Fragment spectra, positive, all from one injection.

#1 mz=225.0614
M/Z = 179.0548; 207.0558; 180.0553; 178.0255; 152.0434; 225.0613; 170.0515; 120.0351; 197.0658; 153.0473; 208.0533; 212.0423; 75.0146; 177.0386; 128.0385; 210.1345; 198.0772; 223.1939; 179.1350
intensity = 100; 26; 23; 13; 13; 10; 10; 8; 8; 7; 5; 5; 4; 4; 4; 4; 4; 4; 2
label = C7H7N4O2+ loss of CH2O2; -; -; C7H4N3O3+ loss of CH5NO; -; precursor; -; -; C7H9N4O3+ loss of CO; -; -; -; -; C7H5N4O2+ loss of CH4O2; -; -; -; -; -
Annotation: Tentative composition C8H9N4O4+. (p = 0.57). RT 195 s.

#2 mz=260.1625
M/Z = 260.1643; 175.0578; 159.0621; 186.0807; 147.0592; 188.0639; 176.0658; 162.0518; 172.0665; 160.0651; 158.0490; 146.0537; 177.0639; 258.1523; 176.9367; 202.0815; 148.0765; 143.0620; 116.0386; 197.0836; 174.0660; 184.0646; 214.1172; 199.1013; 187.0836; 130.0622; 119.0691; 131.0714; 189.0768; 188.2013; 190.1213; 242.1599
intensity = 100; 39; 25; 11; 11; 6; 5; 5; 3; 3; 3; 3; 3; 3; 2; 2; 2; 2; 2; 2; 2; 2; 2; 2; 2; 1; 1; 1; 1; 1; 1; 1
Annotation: Tentative composition C16H22NO2+. RT 197 s.

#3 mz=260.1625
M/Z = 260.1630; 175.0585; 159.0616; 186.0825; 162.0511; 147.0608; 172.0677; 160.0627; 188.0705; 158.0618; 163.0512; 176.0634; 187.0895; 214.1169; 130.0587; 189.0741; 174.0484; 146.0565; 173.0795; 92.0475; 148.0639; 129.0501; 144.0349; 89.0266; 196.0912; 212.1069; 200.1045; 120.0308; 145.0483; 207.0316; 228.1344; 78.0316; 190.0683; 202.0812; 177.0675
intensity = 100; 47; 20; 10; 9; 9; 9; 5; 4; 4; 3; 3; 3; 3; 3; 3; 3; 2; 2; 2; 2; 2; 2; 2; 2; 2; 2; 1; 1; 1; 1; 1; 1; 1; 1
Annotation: Tentative composition C16H22NO2+. RT 199 s.

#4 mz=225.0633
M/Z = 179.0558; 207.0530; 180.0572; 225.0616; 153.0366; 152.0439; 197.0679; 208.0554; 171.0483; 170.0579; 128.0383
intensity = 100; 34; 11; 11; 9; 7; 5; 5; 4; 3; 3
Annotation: C13H8N2O2, seen as [M+H]+; assigned to phenazine-1-carboxylic acid, O=C(O)c1cccc2nc3ccccc3nc12. RT 207 s.

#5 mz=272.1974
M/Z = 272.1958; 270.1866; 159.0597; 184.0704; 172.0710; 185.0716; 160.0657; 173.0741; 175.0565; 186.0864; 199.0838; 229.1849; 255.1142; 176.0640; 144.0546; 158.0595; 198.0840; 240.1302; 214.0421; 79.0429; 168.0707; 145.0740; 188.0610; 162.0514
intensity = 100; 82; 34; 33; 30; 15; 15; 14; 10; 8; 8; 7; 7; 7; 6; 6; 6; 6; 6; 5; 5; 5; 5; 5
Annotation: Reads as magnesium adduct ion (MgC13H27N3Na+). A better scan would help confirm this. (p = 0.62). RT 214 s.

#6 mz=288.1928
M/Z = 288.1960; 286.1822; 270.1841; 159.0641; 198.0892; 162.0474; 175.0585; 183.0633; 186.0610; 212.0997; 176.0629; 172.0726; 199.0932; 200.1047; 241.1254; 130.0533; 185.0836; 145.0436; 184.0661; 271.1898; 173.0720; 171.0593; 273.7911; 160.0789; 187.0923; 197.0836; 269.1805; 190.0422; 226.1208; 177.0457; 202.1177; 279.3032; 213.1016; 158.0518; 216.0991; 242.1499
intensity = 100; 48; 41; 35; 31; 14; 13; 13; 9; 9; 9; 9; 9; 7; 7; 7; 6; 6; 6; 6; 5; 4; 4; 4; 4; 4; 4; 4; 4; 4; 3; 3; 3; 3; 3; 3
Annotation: Tentative composition C18H26NO2+. RT 226 s.

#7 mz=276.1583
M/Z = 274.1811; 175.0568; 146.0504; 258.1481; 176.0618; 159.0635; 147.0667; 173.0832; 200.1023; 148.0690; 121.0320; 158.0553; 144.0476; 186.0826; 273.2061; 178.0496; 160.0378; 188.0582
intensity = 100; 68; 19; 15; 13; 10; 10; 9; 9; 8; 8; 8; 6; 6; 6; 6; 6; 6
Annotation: Tentative composition C16H22NO3+. A better scan would help confirm this. Some main peaks are unassigned, so the spectrum may be mixed. RT 233 s.

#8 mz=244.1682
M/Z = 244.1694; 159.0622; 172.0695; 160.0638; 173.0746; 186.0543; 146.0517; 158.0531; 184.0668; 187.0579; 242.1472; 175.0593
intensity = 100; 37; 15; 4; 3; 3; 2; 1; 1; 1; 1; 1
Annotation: The ion is C16H22NO+. RT 237 s.

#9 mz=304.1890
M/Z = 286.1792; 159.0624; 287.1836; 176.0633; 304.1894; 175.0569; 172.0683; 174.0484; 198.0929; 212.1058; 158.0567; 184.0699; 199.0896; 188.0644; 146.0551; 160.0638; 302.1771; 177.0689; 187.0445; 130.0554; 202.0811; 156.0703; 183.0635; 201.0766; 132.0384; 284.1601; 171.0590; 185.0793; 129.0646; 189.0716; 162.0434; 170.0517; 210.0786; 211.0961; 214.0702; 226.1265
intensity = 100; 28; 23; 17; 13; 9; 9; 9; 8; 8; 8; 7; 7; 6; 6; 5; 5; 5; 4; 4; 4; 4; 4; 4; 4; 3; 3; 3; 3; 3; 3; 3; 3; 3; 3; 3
label = C18H24NO2+ loss of H2O; -; -; -; precursor; -; -; -; -; -; -; -; -; -; -; -; -; -; -; -; -; -; -; -; -; -; -; -; -; -; -; -; -; -; -; -
Annotation: Tentative composition C18H26NO3+. A better scan would help confirm this. (p = 0.75). RT 237 s.

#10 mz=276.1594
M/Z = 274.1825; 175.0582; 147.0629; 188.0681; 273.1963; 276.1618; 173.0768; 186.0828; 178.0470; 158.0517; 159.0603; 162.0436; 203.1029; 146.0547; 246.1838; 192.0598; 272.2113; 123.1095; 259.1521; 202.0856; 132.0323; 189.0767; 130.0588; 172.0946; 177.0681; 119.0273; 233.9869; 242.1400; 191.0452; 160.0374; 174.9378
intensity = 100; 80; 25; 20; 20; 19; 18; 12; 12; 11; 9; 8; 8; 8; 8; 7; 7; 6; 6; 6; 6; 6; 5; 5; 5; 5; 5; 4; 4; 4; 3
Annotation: Tentative composition C16H22NO3+. Some main peaks are unassigned, so the spectrum may be mixed. RT 239 s.

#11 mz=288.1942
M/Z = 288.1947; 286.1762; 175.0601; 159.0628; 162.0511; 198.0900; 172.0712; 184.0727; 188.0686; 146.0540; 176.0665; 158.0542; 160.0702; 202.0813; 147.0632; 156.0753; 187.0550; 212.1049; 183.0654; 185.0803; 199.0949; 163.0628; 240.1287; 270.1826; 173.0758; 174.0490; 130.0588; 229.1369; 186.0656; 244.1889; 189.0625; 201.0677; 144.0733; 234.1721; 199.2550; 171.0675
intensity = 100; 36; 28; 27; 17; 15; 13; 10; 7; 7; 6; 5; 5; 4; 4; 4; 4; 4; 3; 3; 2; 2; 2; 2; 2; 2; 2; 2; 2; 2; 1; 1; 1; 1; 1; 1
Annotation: Tentative composition C18H26NO2+. A better scan would help confirm this. Some main peaks are unassigned, so the spectrum may be mixed. RT 243 s.

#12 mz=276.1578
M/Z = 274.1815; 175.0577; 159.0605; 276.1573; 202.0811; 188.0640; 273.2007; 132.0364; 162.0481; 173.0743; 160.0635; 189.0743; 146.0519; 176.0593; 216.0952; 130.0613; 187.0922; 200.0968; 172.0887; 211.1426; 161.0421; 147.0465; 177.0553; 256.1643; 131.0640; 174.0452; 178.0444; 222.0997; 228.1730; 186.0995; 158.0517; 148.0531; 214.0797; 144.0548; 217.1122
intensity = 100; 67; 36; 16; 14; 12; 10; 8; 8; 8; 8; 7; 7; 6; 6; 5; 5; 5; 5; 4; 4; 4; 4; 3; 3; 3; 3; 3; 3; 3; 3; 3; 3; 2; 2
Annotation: Tentative composition C16H22NO3+. Some main peaks are unassigned, so the spectrum may be mixed. RT 243 s.

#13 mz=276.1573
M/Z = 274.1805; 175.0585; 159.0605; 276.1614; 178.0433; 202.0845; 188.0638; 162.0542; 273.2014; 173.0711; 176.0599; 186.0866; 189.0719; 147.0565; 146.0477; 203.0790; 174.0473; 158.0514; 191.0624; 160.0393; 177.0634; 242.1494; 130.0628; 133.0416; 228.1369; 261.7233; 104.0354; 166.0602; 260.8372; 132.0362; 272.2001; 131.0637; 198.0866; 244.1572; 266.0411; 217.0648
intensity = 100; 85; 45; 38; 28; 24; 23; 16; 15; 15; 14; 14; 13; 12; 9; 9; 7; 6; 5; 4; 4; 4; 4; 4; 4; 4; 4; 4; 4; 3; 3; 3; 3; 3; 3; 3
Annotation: Tentative composition C16H22NO3+. Some main peaks are unassigned, so the spectrum may be mixed. RT 245 s.

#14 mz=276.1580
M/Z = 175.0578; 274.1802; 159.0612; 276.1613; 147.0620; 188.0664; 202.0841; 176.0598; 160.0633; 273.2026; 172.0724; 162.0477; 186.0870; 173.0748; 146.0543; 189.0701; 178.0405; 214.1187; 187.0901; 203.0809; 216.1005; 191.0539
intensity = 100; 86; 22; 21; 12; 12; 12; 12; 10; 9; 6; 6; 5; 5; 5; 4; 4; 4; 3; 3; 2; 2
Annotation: Tentative composition C16H22NO3+. A better scan would help confirm this. Some main peaks are unassigned, so the spectrum may be mixed. RT 256 s.

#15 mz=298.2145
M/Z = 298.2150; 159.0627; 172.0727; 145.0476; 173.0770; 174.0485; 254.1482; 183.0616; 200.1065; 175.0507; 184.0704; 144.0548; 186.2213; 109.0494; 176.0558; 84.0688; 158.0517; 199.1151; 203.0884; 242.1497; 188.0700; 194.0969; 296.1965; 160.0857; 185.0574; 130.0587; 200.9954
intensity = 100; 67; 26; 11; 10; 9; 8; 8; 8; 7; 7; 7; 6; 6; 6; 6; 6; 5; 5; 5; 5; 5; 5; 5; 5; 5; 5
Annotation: Tentative composition C20H28NO+. A better scan would help confirm this. Some main peaks are unassigned, so the spectrum may be mixed. RT 256 s.

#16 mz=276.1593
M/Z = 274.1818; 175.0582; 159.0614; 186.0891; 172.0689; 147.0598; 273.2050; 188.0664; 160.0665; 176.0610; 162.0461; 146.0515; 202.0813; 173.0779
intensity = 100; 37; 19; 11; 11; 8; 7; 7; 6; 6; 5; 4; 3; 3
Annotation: Tentative composition C16H22NO3+. A better scan would help confirm this. Some main peaks are unassigned, so the spectrum may be mixed. RT 258 s.

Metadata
Source: Pseudomonas aeruginosa
Instrument: microTOF LC
Extract: ethyl acetate/methanol
Strain: PA14
Genotype: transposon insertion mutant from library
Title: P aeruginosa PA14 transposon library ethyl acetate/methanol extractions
